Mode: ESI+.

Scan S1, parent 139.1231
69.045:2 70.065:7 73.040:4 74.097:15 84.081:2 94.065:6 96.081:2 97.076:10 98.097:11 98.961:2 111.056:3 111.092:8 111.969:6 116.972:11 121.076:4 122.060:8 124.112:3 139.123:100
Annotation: Tentative composition C8H15N2+. tR 322 s.
Peak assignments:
- m/z 139.123 C8H15N2+ precursor
- m/z 111.092 C6H11N2+
- m/z 98.097 C6H12N+
- m/z 97.076 C5H9N2+
- m/z 96.081 C6H10N+
- m/z 94.065 C6H8N+
- m/z 84.081 C5H10N+
- m/z 74.097 C4H12N+
- m/z 70.065 C4H8N+
- m/z 69.045 C3H5N2+

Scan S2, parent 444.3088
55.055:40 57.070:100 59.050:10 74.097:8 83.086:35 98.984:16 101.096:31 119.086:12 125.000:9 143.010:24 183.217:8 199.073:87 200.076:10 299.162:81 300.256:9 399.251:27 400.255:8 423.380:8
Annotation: Likely formula C20H43O7P ([M+NH4]+, ion C20H47NO7P+). tR 323 s.
Peak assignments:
- m/z 399.251 C18H40O7P+
- m/z 299.162 C12H28O6P+
- m/z 199.073 C6H16O5P+
- m/z 143.010 C2H8O5P+
- m/z 125.000 C2H6O4P+
- m/z 119.086 C9H11+
- m/z 101.096 C6H13O+
- m/z 98.984 H4O4P+
- m/z 83.086 C6H11+
- m/z 59.050 C3H7O+
- m/z 57.070 C4H9+
- m/z 55.055 C4H7+

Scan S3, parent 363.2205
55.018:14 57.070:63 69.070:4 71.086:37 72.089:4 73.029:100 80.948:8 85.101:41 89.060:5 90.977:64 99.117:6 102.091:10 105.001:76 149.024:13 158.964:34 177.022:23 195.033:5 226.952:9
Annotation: Tentative composition C18H35O5S+. tR 323 s.
Peak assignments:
- m/z 195.033 C6H11O5S+
- m/z 177.022 C6H9O4S+
- m/z 105.001 C3H5O2S+
- m/z 99.117 C7H15+
- m/z 85.101 C6H13+
- m/z 73.029 C3H5O2+
- m/z 71.086 C5H11+
- m/z 69.070 C5H9+
- m/z 57.070 C4H9+
- m/z 55.018 C3H3O+

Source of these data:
Organism: Homo sapiens
Instrument: Q Exactive
Material: human milk
MassIVE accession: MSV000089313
